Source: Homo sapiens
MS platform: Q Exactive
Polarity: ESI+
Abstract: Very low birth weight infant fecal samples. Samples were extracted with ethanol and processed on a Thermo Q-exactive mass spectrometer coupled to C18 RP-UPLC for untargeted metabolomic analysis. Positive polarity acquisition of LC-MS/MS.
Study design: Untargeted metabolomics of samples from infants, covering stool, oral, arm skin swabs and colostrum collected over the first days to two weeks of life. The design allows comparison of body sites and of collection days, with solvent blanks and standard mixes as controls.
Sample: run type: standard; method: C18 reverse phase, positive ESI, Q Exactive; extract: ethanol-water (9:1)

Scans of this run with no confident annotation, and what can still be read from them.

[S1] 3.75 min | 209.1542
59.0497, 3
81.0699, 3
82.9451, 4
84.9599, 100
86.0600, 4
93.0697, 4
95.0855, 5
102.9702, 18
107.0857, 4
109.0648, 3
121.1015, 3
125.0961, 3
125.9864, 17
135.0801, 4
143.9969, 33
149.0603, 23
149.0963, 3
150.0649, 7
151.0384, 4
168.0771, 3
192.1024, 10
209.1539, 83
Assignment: Tentative composition C13H21O2+. This scan alone may not settle the call. Some main peaks are unassigned, so the spectrum may be mixed.

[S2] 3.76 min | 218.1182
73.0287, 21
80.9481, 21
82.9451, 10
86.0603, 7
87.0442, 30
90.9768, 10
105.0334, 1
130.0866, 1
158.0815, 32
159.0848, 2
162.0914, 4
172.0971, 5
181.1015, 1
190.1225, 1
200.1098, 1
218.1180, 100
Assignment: Fragments with one fitting formula: 87.0442 C4H7O2+, 86.0603 C4H8NO+, 73.0287 C3H5O2+. No confident formula. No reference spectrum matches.

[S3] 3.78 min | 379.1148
80.9481, 5
89.0217, 5
90.9767, 11
107.9666, 6
129.0187, 8 = C5H5O4+
142.9387, 29
311.1257, 80
312.1286, 7
337.1028, 100 = C18H18NaO5+
338.1063, 33
Assignment: Tentative composition C20H20NaO6+. This scan alone may not settle the call.

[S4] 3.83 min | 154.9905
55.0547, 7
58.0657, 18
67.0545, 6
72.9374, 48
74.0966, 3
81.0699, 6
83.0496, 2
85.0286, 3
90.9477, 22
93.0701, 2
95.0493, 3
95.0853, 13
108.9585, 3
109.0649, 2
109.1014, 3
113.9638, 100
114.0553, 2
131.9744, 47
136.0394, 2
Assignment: Likely inorganic or metal-containing ion.

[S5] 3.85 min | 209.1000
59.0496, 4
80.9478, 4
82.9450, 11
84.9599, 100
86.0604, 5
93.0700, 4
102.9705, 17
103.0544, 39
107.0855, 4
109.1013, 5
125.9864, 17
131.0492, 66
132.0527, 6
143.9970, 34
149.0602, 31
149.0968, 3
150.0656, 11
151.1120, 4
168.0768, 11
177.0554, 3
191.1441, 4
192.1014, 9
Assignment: Fragments with one fitting formula: 109.1013 C8H13+, 103.0544 C8H7+, 86.0604 C4H8NO+. No confident formula. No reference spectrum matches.

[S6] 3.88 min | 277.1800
57.0704, 59 = C4H9+
80.9479, 3
84.0810, 5
87.0443, 12 = C4H7O2+
91.0543, 26 = C7H7+
105.0699, 22 = C8H9+
117.0700, 21 = C9H9+
147.0442, 74 = C9H7O2+
148.0475, 7
155.0857, 5
165.0549, 100 = C9H9O3+
166.0585, 12
172.0970, 21
179.0857, 2
191.0865, 10
203.1068, 18 = C13H15O2+
205.1017, 6
218.1096, 5
221.1176, 40 = C13H17O3+
222.1215, 7
233.1328, 34
277.1786, 7 = C17H25O3+ (precursor)
Assignment: Tentatively 3,5-Di-tert-butyl-4-hydroxycinnamic acid, (E)-, CC(C)(C)c1cc(C=CC(=O)O)cc(C(C)(C)C)c1O (C17H24O3, [M+H]+).
Candidates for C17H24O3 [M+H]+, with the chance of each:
- 3,5-Di-tert-butyl-4-hydroxycinnamic acid, (E)-, CC(C)(C)c1cc(C=CC(=O)O)cc(C(C)(C)C)c1O, p=68%
- 6,8-ditert-butyl-2-hydroxy-2,3-dihydrochromen-4-one, CC(C)(C)c1cc2c(c(C(C)(C)C)c1)OC(O)CC2=O, p=4%
- not listed, p=28%

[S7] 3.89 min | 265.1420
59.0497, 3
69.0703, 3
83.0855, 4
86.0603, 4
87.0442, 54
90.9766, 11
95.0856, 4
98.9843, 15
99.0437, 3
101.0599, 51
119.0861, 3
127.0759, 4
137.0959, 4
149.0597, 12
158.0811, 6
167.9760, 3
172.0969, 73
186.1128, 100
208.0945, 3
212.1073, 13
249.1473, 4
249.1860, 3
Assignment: Tentative composition C15H21O4+. This ion alone may not settle the call. Some main peaks are unassigned, so the spectrum may be mixed.

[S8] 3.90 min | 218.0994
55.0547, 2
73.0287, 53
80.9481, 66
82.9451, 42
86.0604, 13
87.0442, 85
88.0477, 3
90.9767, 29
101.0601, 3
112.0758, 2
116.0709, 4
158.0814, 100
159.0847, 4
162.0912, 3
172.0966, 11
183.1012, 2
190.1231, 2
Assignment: No confident formula. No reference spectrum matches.

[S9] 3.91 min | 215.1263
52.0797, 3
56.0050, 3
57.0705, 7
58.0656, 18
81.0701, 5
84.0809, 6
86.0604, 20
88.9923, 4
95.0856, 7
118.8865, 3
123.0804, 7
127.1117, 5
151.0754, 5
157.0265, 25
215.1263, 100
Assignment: Fragments with one fitting formula: 95.0856 C7H11+, 84.0809 C5H10N+, 81.0701 C6H9+, 58.0656 C3H8N+, 57.0705 C4H9+. No confident formula. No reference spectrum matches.

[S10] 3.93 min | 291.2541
55.0184, 7 = C3H3O+
57.0704, 67 = C4H9+
60.0650, 6
71.0860, 83 = C5H11+
85.1013, 79 = C6H13+
87.0443, 39 = C4H7O2+
89.0599, 100
90.9765, 12
101.0600, 8 = C5H9O2+
113.0597, 60 = C6H9O2+
133.0863, 11
133.1017, 6 = C10H13+
135.0680, 7
151.0968, 55 = C6H15O4+
172.0969, 29
186.1126, 16
249.1846, 12
251.1253, 18
Assignment: Likely formula C16H34O4 ([M+H]+, ion C16H35O4+).
Candidates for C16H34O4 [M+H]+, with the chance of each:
- 2-[2-(2-decoxyethoxy)ethoxy]ethanol, CCCCCCCCCCOCCOCCOCCO, p=43%
- not listed, p=57%

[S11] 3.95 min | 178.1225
58.0657, 17 = C3H8N+
88.0218, 16
91.0543, 15 = C7H7+
94.9328, 2
95.0494, 7 = C6H7O+
95.0856, 2 = C7H11+
108.8572, 2
119.0493, 42 = C8H7O+
121.1012, 2
122.0602, 8 = C7H8NO+
128.9519, 2
133.1012, 3 = C10H13+
135.0313, 3
147.0440, 4
150.0551, 51
151.0585, 3
154.0073, 2
155.9758, 2
161.0597, 4
170.8656, 2
178.1227, 100 = C11H16NO+ (precursor)
Assignment: Likely formula C11H15NO ([M+H]+, ion C11H16NO+).

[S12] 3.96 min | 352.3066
57.0705, 46 = C4H9+
71.0859, 58 = C5H11+
73.0654, 4 = C4H9O+
80.9481, 79
83.0857, 6 = C6H11+
85.1013, 74 = C6H13+
89.0598, 100
90.9767, 60
93.0699, 4 = C7H9+
99.1167, 6 = C7H15+
107.0707, 6 = C4H11O3+
133.0861, 55
148.9814, 4
151.0967, 7 = C6H15O4+
158.9645, 15
167.9494, 4
177.1119, 14
195.1231, 75 = C8H19O5+
216.9222, 7
230.1397, 28
335.2797, 48 = C18H39O5+
336.2825, 17
Assignment: Tentatively 2-[2-[2-(2-decoxyethoxy)ethoxy]ethoxy]ethanol, CCCCCCCCCCOCCOCCOCCOCCO or a related isomer (C18H38O5, [M+NH4]+).
Candidates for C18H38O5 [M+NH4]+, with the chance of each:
- 2-[2-[2-(2-decoxyethoxy)ethoxy]ethoxy]ethanol, CCCCCCCCCCOCCOCCOCCOCCO, p=61%
- 2-[2-[2-[2-(8-methylnonoxy)ethoxy]ethoxy]ethoxy]ethanol, CC(C)CCCCCCCOCCOCCOCCOCCO, p=7%
- not listed, p=32%

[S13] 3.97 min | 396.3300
51.9158, 4
55.0546, 4 = C4H7+
57.0703, 31 = C4H9+
71.0859, 43 = C5H11+
80.9479, 5
85.1015, 41 = C6H13+
89.0599, 100 = C4H9O2+
90.9767, 6
133.0860, 67 = C6H13O3+
135.0019, 8
151.0980, 5
239.1484, 25 = C10H23O6+
357.4083, 6
379.3132, 75
Assignment: Tentatively 2-[2-[2-[2-(2-decoxyethoxy)ethoxy]ethoxy]ethoxy]ethanol, CCCCCCCCCCOCCOCCOCCOCCOCCO or a related isomer (C20H42O6, [M+NH4]+).
Candidates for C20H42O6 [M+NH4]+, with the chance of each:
- 2-[2-[2-[2-(2-decoxyethoxy)ethoxy]ethoxy]ethoxy]ethanol, CCCCCCCCCCOCCOCCOCCOCCOCCO, p=51%
- CCCCC(C)CCCCOCCOCCOCCOCCOCCO, p=6%
- CCCCCCC(C)CCOCCOCCOCCOCCOCCO, p=5%
- CC(C)CCCCCCCOCCOCCOCCOCCOCCO, p=4%
- CCCCCC(C)CCCOCCOCCOCCOCCOCCO, p=4%
- not listed, p=30%

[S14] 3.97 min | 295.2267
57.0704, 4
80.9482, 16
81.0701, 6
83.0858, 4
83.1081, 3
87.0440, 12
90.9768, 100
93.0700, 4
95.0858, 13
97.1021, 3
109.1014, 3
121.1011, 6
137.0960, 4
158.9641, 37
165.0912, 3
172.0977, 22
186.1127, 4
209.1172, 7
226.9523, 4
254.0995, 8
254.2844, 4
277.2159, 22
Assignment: Tentative composition C18H31O3+. Some main peaks are unassigned, so the spectrum may be mixed.

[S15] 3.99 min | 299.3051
57.0704, 3
71.0495, 3
81.0703, 3
87.0443, 3
89.0597, 6
95.0855, 5 = C7H11+
107.0855, 2
162.9985, 9
166.9436, 3
238.9539, 2
268.0975, 15
282.2793, 100 = C18H36NO+
283.2831, 21
286.1070, 5
299.3047, 6 = C18H39N2O+ (precursor)
Assignment: Likely formula C18H38N2O ([M+H]+, ion C18H39N2O+). This scan alone may not settle the call.

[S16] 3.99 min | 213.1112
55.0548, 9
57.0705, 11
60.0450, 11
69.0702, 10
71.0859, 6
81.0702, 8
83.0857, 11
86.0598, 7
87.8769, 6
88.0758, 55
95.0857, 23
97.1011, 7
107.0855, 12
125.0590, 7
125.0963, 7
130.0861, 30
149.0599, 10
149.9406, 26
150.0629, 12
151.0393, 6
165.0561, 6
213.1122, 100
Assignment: Fragments with one fitting formula: 107.0855 C8H11+, 97.1011 C7H13+, 95.0857 C7H11+, 88.0758 C4H10NO+, 83.0857 C6H11+, 81.0702 C6H9+, 71.0859 C5H11+, 69.0702 C5H9+, 60.0450 C2H6NO+, 57.0705 C4H9+, 55.0548 C4H7+. No confident formula. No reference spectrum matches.

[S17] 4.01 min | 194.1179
58.0656, 16 = C3H8N+
59.0497, 1
89.0597, 2
107.0491, 2 = C7H7O+
135.0442, 56 = C8H7O2+
136.0476, 5
194.1178, 100 = C11H16NO2+ (precursor)
Assignment: Tentatively (4-carboxyphenyl)methyl-trimethylazanium, C[N+](C)(C)Cc1ccc(C(=O)O)cc1 or a related isomer (C11H16NO2, [M]+).
Candidates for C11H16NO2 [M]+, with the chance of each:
- (4-carboxyphenyl)methyl-trimethylazanium, C[N+](C)(C)Cc1ccc(C(=O)O)cc1, p=40%
- (3-carboxyphenyl)methyl-trimethylazanium, C[N+](C)(C)Cc1cccc(C(=O)O)c1, p=6%
- not listed, p=54%

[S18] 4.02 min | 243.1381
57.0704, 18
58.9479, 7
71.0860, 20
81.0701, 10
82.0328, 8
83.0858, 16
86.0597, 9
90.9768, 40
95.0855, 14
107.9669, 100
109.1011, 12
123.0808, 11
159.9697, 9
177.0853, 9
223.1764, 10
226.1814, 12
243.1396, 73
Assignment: Tentative composition C16H19O2+. May be an in-source fragment.

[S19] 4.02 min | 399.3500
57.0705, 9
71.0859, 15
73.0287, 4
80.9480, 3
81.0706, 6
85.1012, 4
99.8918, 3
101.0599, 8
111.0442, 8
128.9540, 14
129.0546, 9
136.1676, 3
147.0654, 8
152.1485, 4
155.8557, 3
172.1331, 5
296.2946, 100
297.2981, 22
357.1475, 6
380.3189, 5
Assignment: Fragments with one fitting formula: 81.0706 C6H9+, 71.0859 C5H11+, 57.0705 C4H9+. No confident formula. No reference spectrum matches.

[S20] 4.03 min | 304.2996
58.0656, 18 = C3H8N+
90.9768, 9
91.0543, 54 = C7H7+
92.0577, 4
113.0599, 1
212.2376, 28 = C14H30N+
213.2415, 4
304.2995, 100 = C21H38N+ (precursor)
Assignment: Tentatively Benzododecinium, CCCCCCCCCCCC[N+](C)(C)Cc1ccccc1 or a related isomer (C21H38N, [M]+).
Candidates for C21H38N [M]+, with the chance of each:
- Benzododecinium, CCCCCCCCCCCC[N+](C)(C)Cc1ccccc1, p=54%
- not listed, p=46%

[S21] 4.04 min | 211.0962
80.9481, 4
83.0857, 3
85.0286, 11 = C4H5O2+
86.0602, 4
88.9530, 3
95.0491, 4
95.0855, 7 = C7H11+
98.9843, 25
99.0441, 9 = C5H7O2+
105.0337, 74 = C7H5O+ benzoyl
109.1014, 7 = C8H13+
123.0807, 3
123.1171, 3
130.0866, 17
149.0599, 100 = C9H9O2+
150.0636, 12
151.0394, 3
151.1118, 3
168.0774, 4
192.1022, 5
193.1591, 4
211.0964, 4 = C11H15O4+ (precursor)
Assignment: [M+H]+ of C11H14O4, probably 2-(2-Hydroxyethoxy)ethyl benzoate, O=C(OCCOCCO)c1ccccc1.
Candidates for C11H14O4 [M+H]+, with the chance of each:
- 2-(2-Hydroxyethoxy)ethyl benzoate, O=C(OCCOCCO)c1ccccc1, p=76%
- not listed, p=24%

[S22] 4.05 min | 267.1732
87.0442, 6
98.9843, 100 = H4O4P+
101.0599, 6
155.0469, 8 = C4H12O4P+
172.0971, 7
186.1128, 11
Assignment: Tentatively Tributyl phosphate, CCCCOP(=O)(OCCCC)OCCCC (C12H27O4P, [M+H]+).
Candidates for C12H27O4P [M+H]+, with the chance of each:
- Tributyl phosphate, CCCCOP(=O)(OCCCC)OCCCC, p=65%
- Triisobutyl phosphate, CC(C)COP(=O)(OCC(C)C)OCC(C)C, p=4%
- not listed, p=31%
